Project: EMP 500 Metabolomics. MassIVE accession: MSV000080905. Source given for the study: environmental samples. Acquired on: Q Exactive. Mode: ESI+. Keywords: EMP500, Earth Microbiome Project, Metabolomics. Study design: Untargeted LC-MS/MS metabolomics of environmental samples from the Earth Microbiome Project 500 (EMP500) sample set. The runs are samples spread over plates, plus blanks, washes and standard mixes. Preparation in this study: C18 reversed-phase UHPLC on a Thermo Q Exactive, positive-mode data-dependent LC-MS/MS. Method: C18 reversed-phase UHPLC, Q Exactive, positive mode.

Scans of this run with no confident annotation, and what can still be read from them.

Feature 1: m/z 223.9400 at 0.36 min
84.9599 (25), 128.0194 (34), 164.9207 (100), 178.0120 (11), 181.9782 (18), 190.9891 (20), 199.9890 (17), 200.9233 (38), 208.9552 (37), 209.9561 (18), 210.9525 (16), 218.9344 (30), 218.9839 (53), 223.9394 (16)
Reads as inorganic or metal-containing ion.

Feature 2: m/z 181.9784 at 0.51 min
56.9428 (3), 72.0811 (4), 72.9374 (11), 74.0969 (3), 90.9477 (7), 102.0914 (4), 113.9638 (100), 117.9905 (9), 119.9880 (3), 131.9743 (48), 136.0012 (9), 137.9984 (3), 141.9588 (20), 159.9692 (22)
Reads as inorganic or metal-containing ion.

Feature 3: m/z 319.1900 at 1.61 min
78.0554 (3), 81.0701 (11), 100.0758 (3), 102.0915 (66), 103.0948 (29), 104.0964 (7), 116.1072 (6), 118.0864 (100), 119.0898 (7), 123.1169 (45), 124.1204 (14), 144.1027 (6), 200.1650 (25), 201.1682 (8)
Small ions: 144.1027 C7H14NO2+, 123.1169 C9H15+, 118.0864 C5H12NO2+, 81.0701 C6H9+. No confident formula. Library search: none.

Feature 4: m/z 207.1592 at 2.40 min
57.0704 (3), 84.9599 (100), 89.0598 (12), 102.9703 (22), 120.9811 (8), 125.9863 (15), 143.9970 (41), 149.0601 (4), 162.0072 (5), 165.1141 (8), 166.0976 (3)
Composition C10H23O4+; not identified further. A better scan would help confirm this. Much of the strong signal is not assigned to this ion.

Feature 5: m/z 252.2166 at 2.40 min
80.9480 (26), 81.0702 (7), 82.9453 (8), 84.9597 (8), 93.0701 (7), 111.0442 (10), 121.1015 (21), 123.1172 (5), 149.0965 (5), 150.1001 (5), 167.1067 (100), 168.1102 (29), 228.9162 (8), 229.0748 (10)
No confident formula. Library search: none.

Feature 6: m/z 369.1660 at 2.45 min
59.0496 (2), 72.0447 (28, C3H6NO+), 109.1012 (3), 141.0660 (11, C6H9N2O2+), 159.0767 (100, C6H11N2O3+), 160.0806 (3), 165.0912 (6, C10H13O2+), 193.0862 (5, C11H13O3+), 351.1552 (10, C17H23N2O6+ (H2O lost))
Ion C17H25N2O7+, likely [M+H]+ of C17H24N2O7; structure open. Class: Carboxylic acids and derivatives.

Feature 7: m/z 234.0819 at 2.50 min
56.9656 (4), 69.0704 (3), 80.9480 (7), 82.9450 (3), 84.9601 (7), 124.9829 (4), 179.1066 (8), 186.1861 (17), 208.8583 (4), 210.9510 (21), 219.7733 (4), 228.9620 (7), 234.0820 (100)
Ion formula probably C11H14NaO4+. The selected precursor is its M+1 isotope peak.

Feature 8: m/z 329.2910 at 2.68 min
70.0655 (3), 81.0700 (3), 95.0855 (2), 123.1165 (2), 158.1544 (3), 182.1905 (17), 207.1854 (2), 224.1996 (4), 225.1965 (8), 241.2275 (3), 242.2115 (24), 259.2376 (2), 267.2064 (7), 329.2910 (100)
Small ions: 158.1544 C9H20NO+, 123.1165 C9H15+, 95.0855 C7H11+, 81.0700 C6H9+, 70.0655 C4H8N+. Candidate ion formulas, none certain: C17H37N4O2+, score 0.11. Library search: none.

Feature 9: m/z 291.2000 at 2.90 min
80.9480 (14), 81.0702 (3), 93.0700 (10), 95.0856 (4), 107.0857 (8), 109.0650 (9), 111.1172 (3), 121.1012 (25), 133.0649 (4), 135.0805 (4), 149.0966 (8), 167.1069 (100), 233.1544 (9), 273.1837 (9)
No confident formula. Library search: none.

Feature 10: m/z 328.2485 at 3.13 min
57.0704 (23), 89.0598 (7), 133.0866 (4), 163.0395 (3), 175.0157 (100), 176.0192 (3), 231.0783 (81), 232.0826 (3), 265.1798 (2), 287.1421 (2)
Ion formula probably C18H34NO4+. Much of the strong signal is not assigned to this ion.

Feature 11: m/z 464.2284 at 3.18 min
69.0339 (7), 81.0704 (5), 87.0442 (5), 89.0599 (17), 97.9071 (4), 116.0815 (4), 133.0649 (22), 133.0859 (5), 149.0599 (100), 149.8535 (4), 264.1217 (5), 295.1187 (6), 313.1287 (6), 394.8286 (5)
Small ions: 89.0599 C4H9O2+, 69.0339 C4H5O+. Possible markers: 89.0599 (polyethylene glycol unit). Candidate ion formulas, none certain: C24H34NO8+, score 0.41. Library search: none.

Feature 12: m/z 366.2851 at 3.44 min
57.0340 (100, C3H5O+), 59.0496 (31, C3H7O+), 80.9480 (59), 81.0700 (26, C6H9+), 82.9453 (11), 93.0701 (9, C7H9+), 95.0855 (9, C7H11+), 97.0395 (9), 99.0805 (27, C6H11O+), 115.0753 (13, C6H11O2+), 157.1224 (16, C9H17O2+), 225.1841 (11), 325.1697 (25), 343.1808 (15)
Ion C18H40NO6+, likely [M+NH4]+ of C18H36O6; structure open. A better scan would help confirm this.
Ranked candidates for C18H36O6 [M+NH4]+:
- 31% C=CCOCC(C)OCC(C)OCC(C)OCC(C)OCC(C)O
- 14% C=CCOC(C)COC(C)COC(C)COC(C)COC(C)CO
- 13% CC1COC(C)COC(C)COC(C)COC(C)COC(C)CO1
- 42% other

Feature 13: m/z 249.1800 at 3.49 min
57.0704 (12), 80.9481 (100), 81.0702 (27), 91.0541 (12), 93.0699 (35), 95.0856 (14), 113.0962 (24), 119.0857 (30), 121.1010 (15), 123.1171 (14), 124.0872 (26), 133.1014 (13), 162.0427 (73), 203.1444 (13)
Small ions: 57.0704 C4H9+. No confident formula. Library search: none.

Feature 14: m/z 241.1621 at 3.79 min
57.0704 (6, C4H9+), 67.0545 (3, C5H7+), 69.0701 (3, C5H9+), 77.0058 (4, C2H5OS+), 81.0702 (12, C6H9+), 83.0859 (3, C6H11+), 93.0698 (5, C7H9+), 95.0857 (22, C7H11+), 109.1013 (13, C8H13+), 121.1012 (10, C9H13+), 135.1170 (4, C10H15+), 177.1637 (3, C13H21+ (CH4OS lost)), 191.1795 (10, C14H23+ (H2OS lost)), 241.1622 (100, precursor)
Ion C14H25OS+, likely [M+H]+ of C14H24OS; structure open.

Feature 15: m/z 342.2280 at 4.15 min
57.0704 (57, C4H9+), 67.0548 (10, C5H7+), 69.0702 (14, C5H9+), 87.0442 (10, C4H7O2+), 95.0857 (11, C7H11+), 97.0648 (42, C6H9O+), 135.1172 (23, C10H15+), 181.0504 (9, C9H9O4+), 191.1071 (10), 275.1646 (29, C17H23O3+ (CH9NO2 lost)), 279.1956 (100, C17H27O3+ (CH5NO2 lost)), 293.1773 (10), 293.2106 (35), 325.2361 (10)
Ion formula probably C18H32NO5+.
